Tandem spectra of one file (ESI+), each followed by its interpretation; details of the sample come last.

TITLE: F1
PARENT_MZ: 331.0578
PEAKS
121.0891  12.2 = C8H11N+•
136.0218  5.0 = C7H6NS+
164.0711  10.9 = C9H10NO2+
165.0789  100.0 = C9H11NO2+•
166.0823  5.1
287.0677  6.8 = C15H15N2S2+ (CO2 lost)
313.0471  6.1 = C16H13N2OS2+ (H2O lost)
331.0578  16.0 = C16H15N2O2S2+ precursor
ID: Ion formula probably C16H15N2O2S2+. RT = 782 s

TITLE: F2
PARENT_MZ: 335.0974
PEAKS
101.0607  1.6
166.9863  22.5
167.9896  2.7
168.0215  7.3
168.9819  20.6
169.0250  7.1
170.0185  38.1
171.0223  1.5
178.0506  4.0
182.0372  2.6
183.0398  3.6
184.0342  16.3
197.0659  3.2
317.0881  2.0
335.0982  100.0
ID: Low-mass fragments fit 169.0250 C6H5N2O4+. Formula candidates: C10H21N2NaO7P+ (score 0.18, explains 85%). RT = 786 s

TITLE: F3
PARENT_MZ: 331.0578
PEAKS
121.0892  13.7 = C8H11N+•
136.0220  5.3 = C7H6NS+
164.0711  12.6 = C9H10NO2+
165.0789  100.0 = C9H11NO2+•
166.0826  4.5
287.0679  7.0 = C15H15N2S2+ (CO2 lost)
313.0469  7.6
331.0580  17.8 = C16H15N2O2S2+ precursor
ID: Ion formula probably C16H15N2O2S2+. RT = 783 s

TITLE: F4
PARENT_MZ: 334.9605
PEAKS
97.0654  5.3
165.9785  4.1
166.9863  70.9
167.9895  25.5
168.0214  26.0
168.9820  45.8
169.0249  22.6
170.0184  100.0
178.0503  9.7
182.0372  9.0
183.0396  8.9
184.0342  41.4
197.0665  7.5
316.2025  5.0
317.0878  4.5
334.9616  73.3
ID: Low-mass fragments fit 97.0654 C6H9O+. RT = 787 s

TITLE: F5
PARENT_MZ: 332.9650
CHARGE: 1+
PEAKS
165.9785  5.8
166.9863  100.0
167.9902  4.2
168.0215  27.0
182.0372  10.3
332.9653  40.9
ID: The ion at 166.9863 would be the monomer if this is a proton-bound dimer. Formula candidates: C7H8N2NaO8P2+ (score 0.08, explains 71%). RT = 783 s

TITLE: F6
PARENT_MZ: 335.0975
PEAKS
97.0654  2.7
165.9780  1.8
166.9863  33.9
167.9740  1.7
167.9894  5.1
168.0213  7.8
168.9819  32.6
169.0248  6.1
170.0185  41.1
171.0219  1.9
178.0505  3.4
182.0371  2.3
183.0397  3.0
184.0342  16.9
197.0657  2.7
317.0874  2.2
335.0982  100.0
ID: Low-mass fragments fit 169.0248 C6H5N2O4+, 97.0654 C6H9O+. RT = 784 s

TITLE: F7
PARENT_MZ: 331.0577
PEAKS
121.0892  13.7 = C8H11N+•
136.0221  5.1 = C7H6NS+
164.0712  12.1 = C9H10NO2+
165.0789  100.0 = C9H11NO2+•
166.0824  5.2
287.0679  6.7 = C15H15N2S2+ (CO2 lost)
313.0475  8.1 = C16H13N2OS2+ (H2O lost)
331.0577  16.8 = C16H15N2O2S2+ precursor
ID: Ion formula probably C16H15N2O2S2+. RT = 782 s

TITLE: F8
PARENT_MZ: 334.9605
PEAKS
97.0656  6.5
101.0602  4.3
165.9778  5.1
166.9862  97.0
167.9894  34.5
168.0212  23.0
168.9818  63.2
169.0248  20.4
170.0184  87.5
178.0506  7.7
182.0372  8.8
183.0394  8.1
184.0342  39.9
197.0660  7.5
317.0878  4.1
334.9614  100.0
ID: Low-mass fragments fit 97.0656 C6H9O+. RT = 785 s

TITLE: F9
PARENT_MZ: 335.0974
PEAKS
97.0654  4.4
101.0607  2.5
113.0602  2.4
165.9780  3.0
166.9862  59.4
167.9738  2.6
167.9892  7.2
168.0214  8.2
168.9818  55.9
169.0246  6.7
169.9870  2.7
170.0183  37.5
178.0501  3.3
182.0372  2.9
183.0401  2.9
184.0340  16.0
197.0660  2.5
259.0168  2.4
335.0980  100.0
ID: Low-mass fragments fit 97.0654 C6H9O+. Formula candidates: C10H21N2NaO7P+ (score 0.22, explains 75%). RT = 783 s

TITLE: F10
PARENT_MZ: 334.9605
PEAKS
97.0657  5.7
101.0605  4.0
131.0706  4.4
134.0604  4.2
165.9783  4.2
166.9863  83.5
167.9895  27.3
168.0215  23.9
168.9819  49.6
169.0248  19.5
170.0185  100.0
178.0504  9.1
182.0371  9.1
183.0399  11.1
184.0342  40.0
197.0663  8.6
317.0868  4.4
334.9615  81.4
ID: Low-mass fragments fit 97.0657 C6H9O+. RT = 787 s

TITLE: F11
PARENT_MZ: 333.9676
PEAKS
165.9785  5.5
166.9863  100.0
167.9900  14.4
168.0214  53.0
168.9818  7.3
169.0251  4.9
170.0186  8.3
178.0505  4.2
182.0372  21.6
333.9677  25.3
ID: Reads as inorganic or metal-containing ion. RT = 785 s

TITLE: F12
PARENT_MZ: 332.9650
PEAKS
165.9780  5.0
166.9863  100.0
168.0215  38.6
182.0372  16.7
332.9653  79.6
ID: The ion at 166.9863 would be the monomer if this is a proton-bound dimer. Formula candidates: C7H8N2NaO8P2+ (score 0.15, explains 65%). RT = 785 s

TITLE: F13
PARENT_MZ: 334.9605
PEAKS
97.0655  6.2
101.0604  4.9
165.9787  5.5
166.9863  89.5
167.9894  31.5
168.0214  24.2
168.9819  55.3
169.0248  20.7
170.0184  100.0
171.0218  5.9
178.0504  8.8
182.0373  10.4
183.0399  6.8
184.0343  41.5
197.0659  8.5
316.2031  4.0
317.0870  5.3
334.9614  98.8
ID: Low-mass fragments fit 97.0655 C6H9O+. RT = 786 s

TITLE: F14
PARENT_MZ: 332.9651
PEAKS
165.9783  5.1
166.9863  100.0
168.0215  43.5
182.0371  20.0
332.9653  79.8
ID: The ion at 166.9863 would be the monomer if this is a proton-bound dimer. Formula candidates: C7H8N2NaO8P2+ (score 0.16, explains 65%). RT = 786 s

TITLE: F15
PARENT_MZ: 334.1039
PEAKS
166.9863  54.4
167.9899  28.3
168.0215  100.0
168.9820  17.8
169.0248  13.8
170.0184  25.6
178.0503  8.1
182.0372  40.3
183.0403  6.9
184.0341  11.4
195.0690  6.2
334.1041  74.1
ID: Formula candidates: C15H16N3O6+ (score 0.88, explains 65%). Top candidate: [M+H]+ of C15H15N3O6. RT = 786 s

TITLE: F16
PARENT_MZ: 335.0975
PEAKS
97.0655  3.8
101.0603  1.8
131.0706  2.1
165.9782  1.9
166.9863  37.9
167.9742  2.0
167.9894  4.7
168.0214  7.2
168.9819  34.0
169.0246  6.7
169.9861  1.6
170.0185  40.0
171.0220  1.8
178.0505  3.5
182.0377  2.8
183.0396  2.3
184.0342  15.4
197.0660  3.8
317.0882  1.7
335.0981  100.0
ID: Low-mass fragments fit 97.0655 C6H9O+. Formula candidates: C10H21N2NaO7P+ (score 0.21, explains 85%). RT = 784 s

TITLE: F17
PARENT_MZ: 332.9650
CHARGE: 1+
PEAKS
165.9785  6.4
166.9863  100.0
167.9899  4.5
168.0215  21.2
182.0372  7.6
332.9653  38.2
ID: The ion at 166.9863 would be the monomer if this is a proton-bound dimer. Formula candidates: C7H8N2NaO8P2+ (score 0.08, explains 72%). RT = 782 s

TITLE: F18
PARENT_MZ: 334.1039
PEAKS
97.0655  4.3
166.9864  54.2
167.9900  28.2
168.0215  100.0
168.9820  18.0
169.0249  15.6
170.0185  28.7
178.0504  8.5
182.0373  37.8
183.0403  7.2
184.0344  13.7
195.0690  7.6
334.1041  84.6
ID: Formula candidates: C15H16N3O6+ (score 0.83, explains 62%). Top candidate: [M+H]+ of C15H15N3O6. If C15H16N3O6+: assigned ions: 178.0504 C9H8NO3+, 97.0655 C6H9O+. RT = 787 s

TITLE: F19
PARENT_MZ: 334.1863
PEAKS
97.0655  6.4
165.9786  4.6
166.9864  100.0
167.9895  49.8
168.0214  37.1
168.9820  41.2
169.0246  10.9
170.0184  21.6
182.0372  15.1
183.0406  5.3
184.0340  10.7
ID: Ion formula probably C15H28NO7+. The call may need more than this one scan. RT = 783 s

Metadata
Source given for the study: environmental samples
This injection: material: fracking fluid; method: hydroxyl derivatization
Title: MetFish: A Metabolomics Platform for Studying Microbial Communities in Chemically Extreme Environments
